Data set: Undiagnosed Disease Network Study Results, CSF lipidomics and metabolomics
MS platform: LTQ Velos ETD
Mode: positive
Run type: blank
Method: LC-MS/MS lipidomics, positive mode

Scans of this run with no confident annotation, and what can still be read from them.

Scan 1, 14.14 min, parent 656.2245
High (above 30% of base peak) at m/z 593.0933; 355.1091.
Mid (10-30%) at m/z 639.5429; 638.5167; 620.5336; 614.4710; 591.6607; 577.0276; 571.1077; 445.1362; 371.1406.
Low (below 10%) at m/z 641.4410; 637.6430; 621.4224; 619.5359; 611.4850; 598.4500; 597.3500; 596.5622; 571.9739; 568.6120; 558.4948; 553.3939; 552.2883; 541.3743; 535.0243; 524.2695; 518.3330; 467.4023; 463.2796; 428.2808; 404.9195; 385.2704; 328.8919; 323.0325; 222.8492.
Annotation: Likely siloxane background ion. This scan alone may not settle the call.

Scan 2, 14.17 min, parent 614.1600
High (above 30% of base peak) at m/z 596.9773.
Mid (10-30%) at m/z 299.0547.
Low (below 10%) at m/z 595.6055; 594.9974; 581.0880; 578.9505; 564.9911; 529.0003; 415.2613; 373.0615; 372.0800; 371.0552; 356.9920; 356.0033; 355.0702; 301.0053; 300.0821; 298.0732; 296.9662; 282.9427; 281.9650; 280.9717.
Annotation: Likely siloxane background ion. This scan alone may not settle the call.

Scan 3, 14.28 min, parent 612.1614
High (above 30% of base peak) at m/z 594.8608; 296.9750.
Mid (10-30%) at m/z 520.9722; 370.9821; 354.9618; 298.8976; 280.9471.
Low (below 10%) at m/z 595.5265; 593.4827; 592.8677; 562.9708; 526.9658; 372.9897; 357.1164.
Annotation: Likely siloxane background ion. This scan alone may not settle the call.

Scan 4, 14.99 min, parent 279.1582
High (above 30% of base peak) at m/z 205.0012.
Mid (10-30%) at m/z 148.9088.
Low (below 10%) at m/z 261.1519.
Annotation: Composition C16H23O4+; not identified further. This scan alone may not settle the call. Much of the strong signal is not assigned to this ion.

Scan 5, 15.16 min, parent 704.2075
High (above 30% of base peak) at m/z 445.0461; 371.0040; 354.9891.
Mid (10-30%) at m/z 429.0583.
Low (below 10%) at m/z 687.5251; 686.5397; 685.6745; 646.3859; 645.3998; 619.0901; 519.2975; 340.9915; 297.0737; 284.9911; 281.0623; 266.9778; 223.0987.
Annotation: Likely siloxane background ion. This scan alone may not settle the call.

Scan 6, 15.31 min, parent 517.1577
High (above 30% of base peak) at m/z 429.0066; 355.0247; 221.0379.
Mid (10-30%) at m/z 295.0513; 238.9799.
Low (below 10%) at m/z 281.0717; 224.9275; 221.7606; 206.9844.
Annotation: Likely siloxane background ion. This scan alone may not settle the call.

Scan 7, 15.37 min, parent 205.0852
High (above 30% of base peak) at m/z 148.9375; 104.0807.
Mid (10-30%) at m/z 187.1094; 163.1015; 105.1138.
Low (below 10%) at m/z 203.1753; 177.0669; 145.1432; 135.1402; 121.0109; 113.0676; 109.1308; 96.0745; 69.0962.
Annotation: Tentative composition C12H13O3+. This scan alone may not settle the call. Much of the strong signal is not assigned to this ion.

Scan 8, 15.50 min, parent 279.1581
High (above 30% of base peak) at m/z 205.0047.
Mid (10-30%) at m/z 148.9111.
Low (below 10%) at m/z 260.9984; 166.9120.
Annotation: Composition C16H23O4+; not identified further. This scan alone may not settle the call. Much of the strong signal is not assigned to this ion.
